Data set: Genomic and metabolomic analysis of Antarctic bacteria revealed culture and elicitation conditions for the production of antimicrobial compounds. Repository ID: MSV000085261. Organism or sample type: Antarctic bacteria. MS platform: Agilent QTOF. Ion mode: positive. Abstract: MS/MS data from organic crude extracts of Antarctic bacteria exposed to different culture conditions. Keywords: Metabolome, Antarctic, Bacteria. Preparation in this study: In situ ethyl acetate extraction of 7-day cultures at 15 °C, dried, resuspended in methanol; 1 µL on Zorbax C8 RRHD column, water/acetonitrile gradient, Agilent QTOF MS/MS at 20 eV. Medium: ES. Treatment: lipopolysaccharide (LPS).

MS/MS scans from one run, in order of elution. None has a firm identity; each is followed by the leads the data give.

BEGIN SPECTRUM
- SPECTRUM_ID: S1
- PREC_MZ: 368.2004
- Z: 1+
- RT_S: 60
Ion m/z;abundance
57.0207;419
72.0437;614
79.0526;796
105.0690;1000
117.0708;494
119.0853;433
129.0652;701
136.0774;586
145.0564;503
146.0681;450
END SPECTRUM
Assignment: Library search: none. No confident formula. Small ions: 119.0853 C9H11+, 72.0437 C3H6NO+.

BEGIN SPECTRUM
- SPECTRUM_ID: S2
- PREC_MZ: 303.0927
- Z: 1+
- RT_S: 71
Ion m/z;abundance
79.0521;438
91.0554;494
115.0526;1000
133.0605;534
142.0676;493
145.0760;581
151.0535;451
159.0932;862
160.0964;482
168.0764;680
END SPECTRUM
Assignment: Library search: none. No confident formula.

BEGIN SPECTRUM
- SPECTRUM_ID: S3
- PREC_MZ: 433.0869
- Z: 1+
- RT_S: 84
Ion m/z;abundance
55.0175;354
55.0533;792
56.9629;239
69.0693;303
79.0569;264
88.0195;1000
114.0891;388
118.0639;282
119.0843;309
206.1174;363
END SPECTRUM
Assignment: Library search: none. No confident formula. Small ions: 69.0693 C5H9+, 55.0533 C4H7+, 55.0175 C3H3O+.

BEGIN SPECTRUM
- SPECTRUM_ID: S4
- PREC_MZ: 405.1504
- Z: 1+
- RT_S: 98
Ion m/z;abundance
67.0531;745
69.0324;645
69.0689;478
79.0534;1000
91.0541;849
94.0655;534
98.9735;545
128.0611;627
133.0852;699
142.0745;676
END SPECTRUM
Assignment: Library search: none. No confident formula. Small ions: 94.0655 C6H8N+, 91.0541 C7H7+, 69.0689 C5H9+. Possible markers: 91.0541 (benzyl or tropylium).

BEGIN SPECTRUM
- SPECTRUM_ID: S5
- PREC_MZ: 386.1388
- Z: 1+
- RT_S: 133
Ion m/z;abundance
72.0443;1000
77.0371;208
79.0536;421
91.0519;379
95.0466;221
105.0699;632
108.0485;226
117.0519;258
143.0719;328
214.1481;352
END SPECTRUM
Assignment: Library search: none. No confident formula. Small ions: 105.0699 C8H9+, 72.0443 C3H6NO+.

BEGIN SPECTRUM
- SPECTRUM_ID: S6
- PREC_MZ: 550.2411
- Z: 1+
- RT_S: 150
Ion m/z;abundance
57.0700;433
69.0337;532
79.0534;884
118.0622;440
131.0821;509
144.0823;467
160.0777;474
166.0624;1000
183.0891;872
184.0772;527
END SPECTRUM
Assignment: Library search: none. No confident formula. Small ions: 57.0700 C4H9+.

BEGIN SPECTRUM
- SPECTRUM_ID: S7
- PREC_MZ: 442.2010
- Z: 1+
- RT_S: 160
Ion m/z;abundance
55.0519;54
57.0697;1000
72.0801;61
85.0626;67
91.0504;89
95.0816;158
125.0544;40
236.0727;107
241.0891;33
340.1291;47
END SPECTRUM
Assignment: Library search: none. No confident formula. Small ions: 72.0801 C4H10N+, 57.0697 C4H9+.
